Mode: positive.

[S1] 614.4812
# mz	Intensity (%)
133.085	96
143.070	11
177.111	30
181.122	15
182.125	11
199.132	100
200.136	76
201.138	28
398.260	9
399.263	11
Likely formula C31H64O10 ([M+NH4]+, ion C31H68NO10+). Estimated probability 0.74. Retention time: 7.9 min.
Ranked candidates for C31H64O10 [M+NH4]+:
- CCCCCCCCCCCCCOCCOCCOCCOCCOCCOCCOCCOCCOCCO (15%)
- CC(C)CCCCCCCCCCOCCOCCOCCOCCOCCOCCOCCOCCOCCO (4%)
- none of these (81%)
Annotated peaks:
- m/z 133.085 C6H13O3+
- m/z 143.070 C7H11O3+
- m/z 177.111 C8H17O4+
- m/z 181.122 C11H17O2+
- m/z 199.132 C11H19O3+

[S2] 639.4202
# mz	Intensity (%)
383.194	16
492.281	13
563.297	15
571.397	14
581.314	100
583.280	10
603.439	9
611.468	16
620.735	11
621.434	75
Composition C34H59N2O9+; not identified further. Another ion of the same compound would help confirm this. Much of the strong signal is not assigned to this ion. Retention time: 7.4 min.

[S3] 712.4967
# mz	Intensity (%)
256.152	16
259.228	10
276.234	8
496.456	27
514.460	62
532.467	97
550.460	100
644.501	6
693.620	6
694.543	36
Likely the lipid HexCer 33:4;O4 (C39H69NO10, [M+H]+). A better scan would help confirm this. Estimated probability 0.72. Retention time: 8.2 min.
Annotated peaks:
- m/z 259.228 C18H29N+•
- m/z 514.460 C34H60NO2+
- m/z 550.460 C37H60NO2+

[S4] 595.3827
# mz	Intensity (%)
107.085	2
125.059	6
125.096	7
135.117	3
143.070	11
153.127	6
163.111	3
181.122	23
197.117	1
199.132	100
Ion formula probably C33H55O9+. Estimated probability 0.80. Retention time: 8.0 min.
Annotated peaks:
- m/z 125.059 C7H9O2+
- m/z 125.096 C8H13O+
- m/z 143.070 C7H11O3+
- m/z 153.127 C10H17O+
- m/z 181.122 C11H17O2+
- m/z 199.132 C11H19O3+

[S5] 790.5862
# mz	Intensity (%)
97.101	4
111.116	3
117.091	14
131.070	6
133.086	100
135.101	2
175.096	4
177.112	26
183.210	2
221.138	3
Likely formula C39H80O14 ([M+NH4]+, ion C39H84NO14+). Estimated probability 0.82. Retention time: 7.5 min.
Ranked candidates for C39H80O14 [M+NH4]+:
- CCCCCCCCCCCCCOCCOCCOCCOCCOCCOCCOCCOCCOCCOCCOCCOCCOCCO (29%)
- CC(C)CCCCCCCCCCOCCOCCOCCOCCOCCOCCOCCOCCOCCOCCOCCOCCOCCO (11%)
- none of these (60%)
Annotated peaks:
- m/z 97.101 C7H13+
- m/z 117.091 C6H13O2+
- m/z 131.070 C6H11O3+
- m/z 133.086 C6H13O3+
- m/z 177.112 C8H17O4+

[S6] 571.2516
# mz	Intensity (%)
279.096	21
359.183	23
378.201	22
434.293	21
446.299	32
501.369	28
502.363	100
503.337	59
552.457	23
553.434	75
Ion formula probably C31H39O10+. A better scan would help confirm this. Much of the strong signal is not assigned to this ion. Retention time: 8.3 min.

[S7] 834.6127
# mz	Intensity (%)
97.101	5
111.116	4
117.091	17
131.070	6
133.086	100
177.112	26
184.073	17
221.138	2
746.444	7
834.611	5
Likely formula C41H84O15 ([M+NH4]+, ion C41H88NO15+). Estimated probability 0.75. Retention time: 7.5 min.
Ranked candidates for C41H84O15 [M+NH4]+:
- CCCCCCCCCCCCCOCCOCCOCCOCCOCCOCCOCCOCCOCCOCCOCCOCCOCCOCCO (30%)
- CC(C)CCCCCCCCCCOCCOCCOCCOCCOCCOCCOCCOCCOCCOCCOCCOCCOCCOCCO (9%)
- none of these (61%)
Annotated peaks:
- m/z 97.101 C7H13+
- m/z 117.091 C6H13O2+
- m/z 131.070 C6H11O3+
- m/z 133.086 C6H13O3+
- m/z 177.112 C8H17O4+
- m/z 184.073 C9H12O4+•
- m/z 834.611 C41H88NO15+ (precursor)

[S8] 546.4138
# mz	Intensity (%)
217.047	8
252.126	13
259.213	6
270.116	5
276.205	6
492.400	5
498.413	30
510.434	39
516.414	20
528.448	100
Composition C33H56NO5+; not identified further. A better scan would help confirm this. Much of the strong signal is not assigned to this ion. Retention time: 8.4 min.

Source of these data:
Source given for the study: soil microbial community
Instrument: LTQ Orbitrap Velos Pro
Study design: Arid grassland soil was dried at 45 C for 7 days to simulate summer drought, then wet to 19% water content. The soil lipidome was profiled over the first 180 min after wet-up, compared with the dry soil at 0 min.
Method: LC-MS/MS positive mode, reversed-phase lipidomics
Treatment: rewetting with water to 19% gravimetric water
Time: 90 min after wet-up
Material: arid grassland soil
Study: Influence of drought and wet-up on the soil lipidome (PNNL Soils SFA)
